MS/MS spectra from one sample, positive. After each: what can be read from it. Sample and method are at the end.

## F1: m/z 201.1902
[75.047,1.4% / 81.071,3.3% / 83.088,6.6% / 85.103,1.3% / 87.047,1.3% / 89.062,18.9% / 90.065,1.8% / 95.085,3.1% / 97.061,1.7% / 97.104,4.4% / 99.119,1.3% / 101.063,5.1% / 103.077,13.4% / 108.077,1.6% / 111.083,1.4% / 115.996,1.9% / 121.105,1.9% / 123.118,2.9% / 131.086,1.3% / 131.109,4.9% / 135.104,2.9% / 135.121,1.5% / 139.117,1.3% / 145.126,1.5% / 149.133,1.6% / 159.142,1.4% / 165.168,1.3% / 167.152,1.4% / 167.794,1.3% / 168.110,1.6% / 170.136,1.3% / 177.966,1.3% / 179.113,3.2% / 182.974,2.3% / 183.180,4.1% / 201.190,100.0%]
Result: Mass differences fit H2O to 183.180. Eluted at 6.1 min.

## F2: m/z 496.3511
[86.098,2.1% / 104.109,21.4% / 125.003,5.3% / 184.078,57.7% (C12H10NO+) / 185.081,3.6% / 313.281,2.2% / 478.341,4.2% (C24H48NO8+ (loss of H2O)) / 496.351,100.0% (C24H50NO9+ precursor)]
Result: Ion formula probably C24H50NO9+. The call may need more than this one scan. Eluted at 6.1 min.

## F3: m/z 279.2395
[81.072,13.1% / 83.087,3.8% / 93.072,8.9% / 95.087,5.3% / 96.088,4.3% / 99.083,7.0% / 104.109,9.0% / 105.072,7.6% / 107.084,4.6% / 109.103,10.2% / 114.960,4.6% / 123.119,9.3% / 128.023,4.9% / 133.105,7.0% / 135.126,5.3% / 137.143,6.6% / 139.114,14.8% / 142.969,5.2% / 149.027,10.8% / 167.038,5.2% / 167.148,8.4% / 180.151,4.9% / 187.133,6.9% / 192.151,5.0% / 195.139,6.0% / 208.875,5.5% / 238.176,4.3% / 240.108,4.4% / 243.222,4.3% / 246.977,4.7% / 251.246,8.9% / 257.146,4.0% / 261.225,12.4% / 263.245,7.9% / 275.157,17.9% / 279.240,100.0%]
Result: Low-mass fragments fit 104.109 C5H14NO+. Possible markers: 104.109 (choline). Eluted at 6.2 min.

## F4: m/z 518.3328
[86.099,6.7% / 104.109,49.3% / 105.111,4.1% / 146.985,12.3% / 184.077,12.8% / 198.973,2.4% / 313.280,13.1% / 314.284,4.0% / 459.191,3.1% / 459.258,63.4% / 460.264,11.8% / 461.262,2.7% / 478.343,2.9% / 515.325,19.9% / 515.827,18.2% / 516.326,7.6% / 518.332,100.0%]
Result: Mass differences fit C3H9N to 459.258. Low-mass fragments fit 104.109 C5H14NO+. Possible markers: 104.109 (choline). Eluted at 6.1 min.

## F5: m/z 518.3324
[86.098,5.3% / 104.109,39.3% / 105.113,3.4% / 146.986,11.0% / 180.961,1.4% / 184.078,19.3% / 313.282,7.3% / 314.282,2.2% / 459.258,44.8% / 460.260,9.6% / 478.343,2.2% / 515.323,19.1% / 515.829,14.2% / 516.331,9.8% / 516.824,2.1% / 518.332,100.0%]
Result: Mass differences fit C3H9N to 459.258. Low-mass fragments fit 104.109 C5H14NO+, 86.098 C5H12N+. Possible markers: 104.109 (choline). Eluted at 6.1 min.

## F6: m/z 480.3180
[85.070,4.2% / 85.896,4.7% / 109.105,7.7% / 137.019,3.9% / 137.145,4.0% / 140.072,8.6% (C7H10NO2+) / 155.015,8.1% / 155.110,4.9% / 156.018,6.6% / 179.188,4.4% / 184.076,5.9% (C12H10NO+) / 187.099,4.5% (C9H15O4+) / 192.184,5.2% / 216.062,6.7% / 254.192,5.4% (C18H24N+) / 282.915,4.2% / 286.138,5.1% / 299.260,3.7% / 308.302,5.2% / 312.279,7.2% / 317.172,3.7% / 321.160,4.0% / 339.242,5.6% / 339.298,100.0% / 340.298,28.8% / 342.257,4.5% / 349.185,4.4% (C20H29O3S+) / 419.255,8.8% / 421.274,5.1% / 426.759,4.0% / 449.217,4.0% / 451.769,4.4% / 462.311,17.7% / 477.954,5.7% / 478.358,5.7% / 480.320,78.6% (C27H46NO4S+ precursor)]
Result: Ion formula probably C27H46NO4S+. The call may need more than this one scan. Eluted at 6.1 min.

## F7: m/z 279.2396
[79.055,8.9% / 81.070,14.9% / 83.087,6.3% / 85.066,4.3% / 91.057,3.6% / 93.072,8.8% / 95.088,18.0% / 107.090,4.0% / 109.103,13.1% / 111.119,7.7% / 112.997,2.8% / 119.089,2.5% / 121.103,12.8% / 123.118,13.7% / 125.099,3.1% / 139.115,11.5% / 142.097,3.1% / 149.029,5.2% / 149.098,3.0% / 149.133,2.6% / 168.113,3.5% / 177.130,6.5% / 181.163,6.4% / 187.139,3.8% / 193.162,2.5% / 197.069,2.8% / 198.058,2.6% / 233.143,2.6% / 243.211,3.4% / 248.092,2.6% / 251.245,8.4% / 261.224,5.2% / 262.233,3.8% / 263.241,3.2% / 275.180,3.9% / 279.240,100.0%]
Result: Mass differences fit CO to 251.245. Low-mass fragments fit 83.087 C6H11+, 79.055 C6H7+. Eluted at 6.2 min.

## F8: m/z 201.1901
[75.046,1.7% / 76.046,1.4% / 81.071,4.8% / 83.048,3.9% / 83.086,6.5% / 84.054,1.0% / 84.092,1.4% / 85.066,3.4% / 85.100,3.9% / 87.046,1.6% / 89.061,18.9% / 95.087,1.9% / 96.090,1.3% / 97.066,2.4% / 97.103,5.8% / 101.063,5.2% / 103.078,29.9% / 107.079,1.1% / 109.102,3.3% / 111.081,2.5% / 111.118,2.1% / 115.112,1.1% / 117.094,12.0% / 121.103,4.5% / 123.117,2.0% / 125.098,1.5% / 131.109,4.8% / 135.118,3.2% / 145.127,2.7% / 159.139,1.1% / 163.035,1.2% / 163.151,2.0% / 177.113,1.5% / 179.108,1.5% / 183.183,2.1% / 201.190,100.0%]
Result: No confident match or formula. Eluted at 6.1 min.

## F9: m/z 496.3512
[86.098,2.1% / 104.109,21.6% / 125.003,5.3% / 184.078,55.4% (C12H10NO+) / 185.081,3.6% / 313.282,2.1% / 478.339,4.5% (C24H48NO8+ (loss of H2O)) / 496.351,100.0% (C24H50NO9+ precursor)]
Result: Ion formula probably C24H50NO9+. The call may need more than this one scan. Eluted at 6.1 min.

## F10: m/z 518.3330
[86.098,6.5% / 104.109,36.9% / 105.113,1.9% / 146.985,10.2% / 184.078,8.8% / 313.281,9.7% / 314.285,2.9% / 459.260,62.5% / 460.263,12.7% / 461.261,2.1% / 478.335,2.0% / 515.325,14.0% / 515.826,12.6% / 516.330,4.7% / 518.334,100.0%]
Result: Mass differences fit C3H9N to 459.260. Low-mass fragments fit 86.098 C5H12N+. Eluted at 6.1 min.

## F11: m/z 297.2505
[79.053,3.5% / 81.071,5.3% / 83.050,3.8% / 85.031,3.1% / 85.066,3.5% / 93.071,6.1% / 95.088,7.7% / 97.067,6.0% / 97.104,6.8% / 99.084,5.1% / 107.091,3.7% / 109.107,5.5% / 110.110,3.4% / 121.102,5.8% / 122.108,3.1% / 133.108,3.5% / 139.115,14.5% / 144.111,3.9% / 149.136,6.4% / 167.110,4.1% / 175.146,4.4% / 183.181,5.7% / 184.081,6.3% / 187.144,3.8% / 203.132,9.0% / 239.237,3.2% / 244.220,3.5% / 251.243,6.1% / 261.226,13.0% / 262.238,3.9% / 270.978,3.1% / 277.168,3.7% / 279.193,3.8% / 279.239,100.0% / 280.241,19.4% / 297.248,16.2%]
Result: Mass differences fit H2O to 279.239. Low-mass fragments fit 93.071 C7H9+, 81.071 C6H9+. Eluted at 6.2 min.

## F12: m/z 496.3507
[86.098,2.5% (C5H12N+) / 104.109,20.4% / 125.003,5.2% / 184.078,57.6% (C12H10NO+) / 185.082,3.1% / 313.281,2.4% / 478.340,4.3% (C24H48NO8+ (loss of H2O)) / 496.351,100.0% (C24H50NO9+ precursor)]
Result: Ion formula probably C24H50NO9+. The call may need more than this one scan. Eluted at 6.1 min.

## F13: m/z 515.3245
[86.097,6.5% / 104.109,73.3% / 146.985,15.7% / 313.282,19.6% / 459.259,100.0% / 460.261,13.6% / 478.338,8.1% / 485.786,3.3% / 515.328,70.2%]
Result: Mass differences fit C4H8 to 459.259. Low-mass fragments fit 104.109 C5H14NO+, 86.097 C5H12N+. Possible markers: 104.109 (choline). Eluted at 6.1 min.

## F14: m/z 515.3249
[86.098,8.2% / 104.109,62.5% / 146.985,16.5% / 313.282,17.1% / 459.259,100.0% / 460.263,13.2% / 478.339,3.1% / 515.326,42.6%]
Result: Ion formula probably C29H49NaO4P+. This ion alone may not settle the call. Much of the strong signal is not assigned to this ion. Eluted at 6.1 min.

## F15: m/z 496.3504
[86.098,2.7% (C5H12N+) / 104.109,20.2% / 125.003,5.4% / 184.078,57.5% (C12H10NO+) / 185.081,4.0% / 313.282,2.4% / 478.341,4.8% (C24H48NO8+ (loss of H2O)) / 496.351,100.0% (C24H50NO9+ precursor)]
Result: Ion formula probably C24H50NO9+. The call may need more than this one scan. Eluted at 6.1 min.

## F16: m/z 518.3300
[75.043,2.4% / 86.098,6.2% (C5H12N+) / 104.087,2.5% / 104.109,37.9% (C5H14NO+) / 105.116,2.4% / 109.104,5.8% / 125.002,6.1% / 146.986,21.0% (C4H4O4P+) / 162.951,2.9% / 164.076,3.4% / 176.977,3.3% / 176.996,2.6% (C5H6O5P+) / 180.964,3.6% / 184.076,38.6% (C12H10NO+) / 240.108,4.4% / 242.290,4.7% / 256.957,2.7% / 260.937,2.7% / 300.024,2.5% / 313.282,20.2% / 330.161,2.6% / 391.236,3.0% / 396.320,2.5% / 459.201,3.3% / 459.255,44.0% (C23H40O7P+ (loss of C3H9N)) / 460.256,9.7% / 461.271,3.6% (C23H42O7P+ (loss of C3H7N)) / 466.252,2.6% / 469.573,2.8% / 475.234,2.8% / 483.347,3.7% / 483.995,2.5% / 515.327,27.0% / 515.829,11.2% / 516.336,8.3% / 518.328,100.0% (C26H49NO7P+ precursor)]
Result: A weak lead: LPC 18:3, C26H48NO7P, [M+H]+. A better scan would help confirm this. Eluted at 6.1 min.

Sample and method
Sample origin: Homo sapiens
Mass spectrometer: impact
Clinical group: healthy
Material: feces
Time: day 12
Extract: ethanol-water (9:1)
Method: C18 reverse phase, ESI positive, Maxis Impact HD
Dataset: Malawi Legume Study
Repository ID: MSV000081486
